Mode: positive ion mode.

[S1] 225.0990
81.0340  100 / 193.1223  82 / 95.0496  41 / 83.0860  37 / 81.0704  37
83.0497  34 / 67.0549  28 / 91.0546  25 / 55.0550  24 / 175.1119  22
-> Fragments with one fitting formula: 91.0546 C7H7+, 83.0860 C6H11+, 81.0704 C6H9+, 67.0549 C5H7+, 55.0550 C4H7+. Possible markers: 91.0546 (benzyl or tropylium). RT 5.0 min.

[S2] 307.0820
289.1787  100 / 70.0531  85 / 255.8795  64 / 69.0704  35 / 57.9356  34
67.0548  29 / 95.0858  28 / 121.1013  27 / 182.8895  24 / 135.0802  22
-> Fragments with one fitting formula: 121.1013 C9H13+, 95.0858 C7H11+, 69.0704 C5H9+, 67.0548 C5H7+. RT 5.0 min.

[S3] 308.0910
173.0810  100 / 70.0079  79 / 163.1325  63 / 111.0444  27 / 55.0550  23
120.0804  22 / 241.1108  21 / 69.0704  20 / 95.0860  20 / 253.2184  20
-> Fragments with one fitting formula: 95.0860 C7H11+, 69.0704 C5H9+, 55.0550 C4H7+. RT 5.0 min.

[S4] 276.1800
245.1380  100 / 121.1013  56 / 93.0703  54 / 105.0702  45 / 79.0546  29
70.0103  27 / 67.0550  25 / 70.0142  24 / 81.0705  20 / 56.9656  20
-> Tentative composition C13H26NO5+. RT 5.0 min.
Fragment ions: m/z 245.1380 C12H21O5+ loss of CH5N; m/z 121.1013 C9H13+; m/z 105.0702 C8H9+; m/z 93.0703 C7H9+; m/z 81.0705 C6H9+; m/z 79.0546 C6H7+; m/z 67.0550 C5H7+

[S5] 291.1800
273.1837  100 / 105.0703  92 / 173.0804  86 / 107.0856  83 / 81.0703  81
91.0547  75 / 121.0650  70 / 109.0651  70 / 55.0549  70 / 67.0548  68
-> Ion C14H27O6+, likely [M+H]+ of C14H26O6; structure open. RT 5.0 min.
Possible structures for C14H26O6 [M+H]+ (probability): 6-[2-(2-butoxyethoxy)ethoxy]-6-oxohexanoic acid, CCCCOCCOCCOC(=O)CCCCC(=O)O, p=0.18; other, p=0.82
Fragment ions: m/z 173.0804 C8H13O4+; m/z 121.0650 C8H9O+; m/z 109.0651 C7H9O+; m/z 107.0856 C8H11+; m/z 105.0703 C8H9+; m/z 91.0547 C7H7+; m/z 81.0703 C6H9+; m/z 67.0548 C5H7+; m/z 55.0549 C4H7+

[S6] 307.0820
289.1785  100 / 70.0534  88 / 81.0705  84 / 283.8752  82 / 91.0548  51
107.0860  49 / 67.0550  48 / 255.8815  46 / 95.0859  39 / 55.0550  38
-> Tentative composition C16H11N4O3+. This spectrum alone may not be enough to confirm it. RT 5.0 min.

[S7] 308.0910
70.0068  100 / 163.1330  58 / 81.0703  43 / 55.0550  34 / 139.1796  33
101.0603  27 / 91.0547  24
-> Fragments with one fitting formula: 91.0547 C7H7+, 81.0703 C6H9+, 55.0550 C4H7+. Possible markers: 91.0547 (benzyl or tropylium). RT 5.0 min.

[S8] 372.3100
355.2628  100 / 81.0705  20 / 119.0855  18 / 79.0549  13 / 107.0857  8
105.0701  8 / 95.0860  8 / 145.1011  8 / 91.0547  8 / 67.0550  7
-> Composition C21H42NO4+; not identified further. This scan alone may not settle the call. Some main peaks are unassigned, so the spectrum may be mixed. RT 5.1 min.

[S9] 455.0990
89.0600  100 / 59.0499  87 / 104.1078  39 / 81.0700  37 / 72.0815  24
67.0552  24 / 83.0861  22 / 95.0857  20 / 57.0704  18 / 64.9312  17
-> Fragments with one fitting formula: 104.1078 C5H14NO+, 95.0857 C7H11+, 89.0600 C4H9O2+, 83.0861 C6H11+, 81.0700 C6H9+, 72.0815 C4H10N+, 67.0552 C5H7+, 59.0499 C3H7O+, 57.0704 C4H9+. Possible markers: 104.1078 (choline), 89.0600 (polyethylene glycol unit). RT 5.1 min.

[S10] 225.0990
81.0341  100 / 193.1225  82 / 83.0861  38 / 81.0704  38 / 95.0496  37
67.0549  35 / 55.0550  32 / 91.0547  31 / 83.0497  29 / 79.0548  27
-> Fragments with one fitting formula: 91.0547 C7H7+, 83.0861 C6H11+, 81.0704 C6H9+, 79.0548 C6H7+, 67.0549 C5H7+, 55.0550 C4H7+. Possible markers: 91.0547 (benzyl or tropylium). RT 5.1 min.

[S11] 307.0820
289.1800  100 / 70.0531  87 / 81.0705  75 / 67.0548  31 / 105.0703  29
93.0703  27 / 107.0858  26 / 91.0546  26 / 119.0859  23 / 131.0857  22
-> Tentative composition C16H11N4O3+. This spectrum alone may not be enough to confirm it. RT 5.1 min.

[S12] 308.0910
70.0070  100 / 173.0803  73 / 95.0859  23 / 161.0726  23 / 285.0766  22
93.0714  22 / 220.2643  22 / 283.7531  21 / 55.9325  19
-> Fragments with one fitting formula: 95.0859 C7H11+, 93.0714 C7H9+. RT 5.1 min.

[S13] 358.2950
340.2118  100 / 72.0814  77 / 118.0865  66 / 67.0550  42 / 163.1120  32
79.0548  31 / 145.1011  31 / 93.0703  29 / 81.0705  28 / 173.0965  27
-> Tentative composition C20H40NO4+. This scan alone may not settle the call. RT 5.1 min.
Fragment ions: m/z 173.0965 C12H13O+; m/z 163.1120 C11H15O+; m/z 145.1011 C11H13+; m/z 93.0703 C7H9+; m/z 81.0705 C6H9+; m/z 79.0548 C6H7+; m/z 67.0550 C5H7+

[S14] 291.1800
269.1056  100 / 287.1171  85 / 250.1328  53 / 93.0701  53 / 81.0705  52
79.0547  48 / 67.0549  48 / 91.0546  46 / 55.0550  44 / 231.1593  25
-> Ion C14H27O6+, likely [M+H]+ of C14H26O6; structure open. This scan alone may not settle the call. RT 5.1 min.
Possible structures for C14H26O6 [M+H]+ (probability): 6-[2-(2-butoxyethoxy)ethoxy]-6-oxohexanoic acid, CCCCOCCOCCOC(=O)CCCCC(=O)O, p=0.42; other, p=0.58
Fragment ions: m/z 231.1593 C12H23O4+ loss of C2H4O2; m/z 93.0701 C7H9+; m/z 91.0546 C7H7+; m/z 81.0705 C6H9+; m/z 79.0547 C6H7+; m/z 67.0549 C5H7+; m/z 55.0550 C4H7+

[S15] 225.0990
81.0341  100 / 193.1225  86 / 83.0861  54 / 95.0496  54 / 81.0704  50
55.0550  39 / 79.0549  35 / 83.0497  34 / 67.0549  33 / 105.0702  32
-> Fragments with one fitting formula: 105.0702 C8H9+, 83.0861 C6H11+, 81.0704 C6H9+, 79.0549 C6H7+, 67.0549 C5H7+, 55.0550 C4H7+. RT 5.1 min.

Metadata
Organism: Papio
Acquired on: Q Exactive
Study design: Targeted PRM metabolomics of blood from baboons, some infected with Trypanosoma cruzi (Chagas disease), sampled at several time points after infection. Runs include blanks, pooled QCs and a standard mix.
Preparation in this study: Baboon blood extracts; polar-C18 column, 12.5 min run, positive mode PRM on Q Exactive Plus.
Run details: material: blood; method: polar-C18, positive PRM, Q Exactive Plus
Study: Massive UTEP BB Pos PRM 04192019
Repository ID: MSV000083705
